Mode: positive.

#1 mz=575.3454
strong (>30%): 97.1012 [C7H13+] 125.0962 189.1122 [C9H17O4+] 227.1280 [C12H19O4+]
medium (5-30%): 55.0547 [C4H7+] 67.0546 [C5H7+] 79.0545 [C6H7+] 81.0701 [C6H9+] 83.0857 [C6H11+] 107.0856 [C8H11+] 135.0806 [C9H11O+] 143.1067 [C8H15O2+] 153.0911 [C9H13O2+] 171.1017 [C9H15O3+] 245.1384 [C12H21O5+] 369.2276 [C20H33O6+] 387.2381 [C20H35O7+] 415.2329 [C21H35O8+]
Assignment: Ion formula probably C29H51O11+. Retention 5.4 min.

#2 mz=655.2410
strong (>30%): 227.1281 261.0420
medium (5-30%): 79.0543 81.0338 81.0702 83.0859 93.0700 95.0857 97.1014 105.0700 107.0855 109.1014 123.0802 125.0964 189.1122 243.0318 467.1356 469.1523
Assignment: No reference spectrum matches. No formula scored well. Low-mass fragments fit 109.1014 C8H13+, 107.0855 C8H11+, 105.0700 C8H9+, 97.1014 C7H13+, 95.0857 C7H11+, 93.0700 C7H9+, 83.0859 C6H11+, 81.0702 C6H9+, 81.0338 C5H5O+, 79.0543 C6H7+. Retention 5.5 min.

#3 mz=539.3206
strong (>30%): 97.1012 [C7H13+] 125.0961 153.0910 [C9H13O2+] 189.1122 [C9H17O4+] 227.1279 [C12H19O4+]
medium (5-30%): 55.0547 [C4H7+] 67.0546 [C5H7+] 79.0544 [C6H7+] 81.0701 [C6H9+] 83.0857 [C6H11+] 93.0699 [C7H9+] 107.0855 [C8H11+] 109.1012 [C8H13+] 135.0804 [C9H11O+] 143.1067 [C8H15O2+] 171.1016 [C9H15O3+] 369.2274 [C20H33O6+] 539.3218 [C29H47O9+ precursor]
Assignment: Ion formula probably C29H47O9+. This ion alone may not settle the call. Retention 5.5 min.

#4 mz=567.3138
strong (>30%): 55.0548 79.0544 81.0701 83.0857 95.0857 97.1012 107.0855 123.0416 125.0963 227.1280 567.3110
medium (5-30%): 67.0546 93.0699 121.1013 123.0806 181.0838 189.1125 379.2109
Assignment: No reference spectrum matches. Tentative formulas, best first: C28H48NaO10+ 0.13. Low-mass fragments fit 107.0855 C8H11+, 97.1012 C7H13+, 95.0857 C7H11+, 93.0699 C7H9+, 83.0857 C6H11+, 81.0701 C6H9+, 79.0544 C6H7+, 67.0546 C5H7+, 55.0548 C4H7+. Retention 5.5 min.

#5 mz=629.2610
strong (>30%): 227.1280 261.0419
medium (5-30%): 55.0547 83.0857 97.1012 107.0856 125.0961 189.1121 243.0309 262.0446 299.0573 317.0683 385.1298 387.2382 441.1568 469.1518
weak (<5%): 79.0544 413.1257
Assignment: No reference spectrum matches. No formula scored well. Low-mass fragments fit 107.0856 C8H11+, 97.1012 C7H13+, 83.0857 C6H11+, 55.0547 C4H7+. Retention 5.5 min.

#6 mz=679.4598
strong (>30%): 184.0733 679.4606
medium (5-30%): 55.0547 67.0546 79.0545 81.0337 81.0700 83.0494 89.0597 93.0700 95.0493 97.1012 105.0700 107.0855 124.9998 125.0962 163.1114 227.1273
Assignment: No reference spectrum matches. No formula scored well. Low-mass fragments fit 107.0855 C8H11+, 105.0700 C8H9+, 97.1012 C7H13+, 95.0493 C6H7O+, 93.0700 C7H9+, 89.0597 C4H9O2+, 83.0494 C5H7O+, 81.0700 C6H9+, 81.0337 C5H5O+, 79.0545 C6H7+, 67.0546 C5H7+, 55.0547 C4H7+. Commonly read as 89.0597 (polyethylene glycol unit), though other structures fit. Retention 5.5 min.

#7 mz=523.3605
strong (>30%): 59.0496 [C3H7O+] 67.0546 [C5H7+] 69.0701 [C5H9+] 71.0496 [C4H7O+] 81.0700 [C6H9+] 83.0856 [C6H11+] 93.0699 [C7H9+] 95.0492 [C6H7O+] 95.0855 [C7H11+] 97.1012 [C7H13+] 107.0856 [C8H11+] 109.1012 [C8H13+] 119.0857 [C9H11+] 125.0962 127.1120 [C8H15O+] 133.1013 163.1119 [C11H15O+] 189.1119 [C9H17O4+]
Assignment: Ion formula probably C30H51O7+. Retention 5.5 min.

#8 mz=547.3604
strong (>30%): 547.3641 [C32H51O7+ precursor]
medium (5-30%): 89.0598 95.0853 [C7H11+] 107.0858 [C8H11+] 125.0963 431.2794 [C26H39O5+]
weak (<5%): 67.0547 [C5H7+] 81.0701 [C6H9+] 93.0701 [C7H9+] 97.1015 [C7H13+] 109.1013 [C8H13+] 121.1017 123.0807 133.0862 133.1015 135.0808 [C9H11O+] 149.0962 [C10H13O+] 489.3204 [C29H45O6+ (C3H6O lost)]
Assignment: Ion formula probably C32H51O7+. A better scan would help confirm this. Retention 5.5 min.
Ranked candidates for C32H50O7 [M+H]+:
- C=C1CCC2C(C)(CCC=C(C)C)C(OC(C)=O)CCC2(C)C1CC(C(=O)OC)C(=O)C(C)C1(C)OCCO1: 8%
- C=C1C(=CC=C2CC(C(=O)OCCCC(=O)O)CC3(C)C2CCC3C(C)CCCC(C)(C)O)CC(O)CC1O: 3%
- other: 89%

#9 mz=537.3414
strong (>30%): 55.0547 [C4H7+] 81.0701 [C6H9+] 83.0857 [C6H11+] 93.0699 [C7H9+] 97.1012 [C7H13+] 107.0855 [C8H11+] 125.0961 189.1121 [C9H17O4+] 227.1278 [C12H19O4+] 245.1380 [C12H21O5+] 275.2001 [C18H27O2+] 293.2110 [C18H29O3+]
medium (5-30%): 67.0545 [C5H7+] 71.0858 [C5H11+] 99.0805 [C6H11O+] 133.1012 151.1118 [C10H15O+] 537.3368 [C30H49O8+ precursor]
Assignment: Ion formula probably C30H49O8+. This ion alone may not settle the call. Retention 5.5 min.

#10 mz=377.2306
strong (>30%): 125.0963 377.2304 [C22H33O5+ precursor]
medium (5-30%): 71.0494 [C4H7O+] 81.0702 [C6H9+] 93.0700 [C7H9+] 95.0857 [C7H11+] 99.0442 [C5H7O2+] 99.0805 [C6H11O+] 107.0857 [C8H11+] 109.0648 [C7H9O+] 109.1012 [C8H13+] 121.1014 123.0806 127.1119 [C8H15O+] 133.1015 137.0956 [C9H13O+] 147.1170 [C11H15+] 163.1121 [C11H15O+]
Assignment: Ion formula probably C22H33O5+. Retention 5.5 min.

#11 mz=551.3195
strong (>30%): 55.0547 [C4H7+] 67.0546 [C5H7+] 79.0544 [C6H7+] 81.0702 [C6H9+] 83.0856 [C6H11+] 89.0597 [C4H9O2+] 93.0700 [C7H9+] 95.0855 [C7H11+] 97.1012 [C7H13+] 107.0856 [C8H11+] 109.1012 [C8H13+] 123.0421 [C5H8NaO2+] 123.0803 125.0961 133.1015 135.0804 [C9H11O+] 189.1121 [C9H17O4+] 227.1283 [C12H19O4+]
Assignment: Ion formula probably C28H48NaO9+. This ion alone may not settle the call. Retention 5.5 min.

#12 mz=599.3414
strong (>30%): 97.1013 [C7H13+] 107.0855 [C8H11+] 125.0961 189.1125 [C9H17O4+] 227.1281 [C12H19O4+]
medium (5-30%): 55.0548 [C4H7+] 59.0495 [C3H7O+] 67.0545 [C5H7+] 79.0544 [C6H7+] 81.0701 [C6H9+] 83.0857 [C6H11+] 93.0699 [C7H9+] 109.1012 [C8H13+] 121.1016 149.0956 [C10H13O+] 153.0909 [C9H13O2+] 171.1025 [C9H15O3+] 599.3495 [C31H51O11+ precursor]
Assignment: Ion formula probably C31H51O11+. Retention 5.5 min.

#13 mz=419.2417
strong (>30%): 419.2399 [C22H36NaO6+ precursor]
medium (5-30%): 69.0702 [C5H9+] 81.0701 [C6H9+] 83.0857 [C6H11+] 89.0596 93.0698 [C7H9+] 95.0493 [C6H7O+] 95.0857 [C7H11+] 97.1013 [C7H13+] 105.0701 [C8H9+] 107.0858 [C8H11+] 109.1013 [C8H13+] 119.0856 [C9H11+] 121.1012 125.0963 233.0783 [C11H14NaO4+] 249.1473 [C13H22NaO3+] 361.2337 [C20H34NaO4+ (C2H2O2 lost)]
Assignment: Ion formula probably C22H36NaO6+. A better scan would help confirm this. Retention 5.5 min.

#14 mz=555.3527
strong (>30%): 55.0547 [C4H7+] 67.0546 [C5H7+] 81.0700 [C6H9+] 83.0857 [C6H11+] 93.0698 [C7H9+] 95.0856 [C7H11+] 97.1012 [C7H13+] 107.0856 [C8H11+] 109.1013 [C8H13+] 123.0805 125.0961 189.1122 [C9H17O4+] 227.1279 [C12H19O4+] 293.2109 [C18H29O3+]
medium (5-30%): 79.0544 [C6H7+] 99.0805 [C6H11O+] 245.1380 [C12H21O5+] 275.2005 [C18H27O2+]
Assignment: Ion formula probably C30H51O9+. Retention 5.5 min.

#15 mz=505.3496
strong (>30%): 505.3553
medium (5-30%): 67.0546 81.0701 89.0598 93.0700 95.0854 107.0855 109.0647 109.1013 119.0858 121.1014 123.0804 125.0961 127.1118 133.1012 151.1114 163.1121 317.1720
Assignment: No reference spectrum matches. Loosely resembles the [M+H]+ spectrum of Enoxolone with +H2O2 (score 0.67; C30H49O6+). Tentative formulas, best first: C30H49O6+ 0.67; C28H50NaO6+ 0.13; C25H49N2O8+ 0.12. If right, neutral C30H48O6, [M+H]+. Assuming C30H49O6+: peaks explained: 163.1121 C11H15O+, 151.1114 C10H15O+, 127.1118 C8H15O+, 119.0858 C9H11+, 109.1013 C8H13+, 109.0647 C7H9O+, 107.0855 C8H11+, 95.0854 C7H11+, 93.0700 C7H9+, 81.0701 C6H9+, 67.0546 C5H7+. Retention 5.5 min.

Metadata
Mass spectrometer: Q Exactive
This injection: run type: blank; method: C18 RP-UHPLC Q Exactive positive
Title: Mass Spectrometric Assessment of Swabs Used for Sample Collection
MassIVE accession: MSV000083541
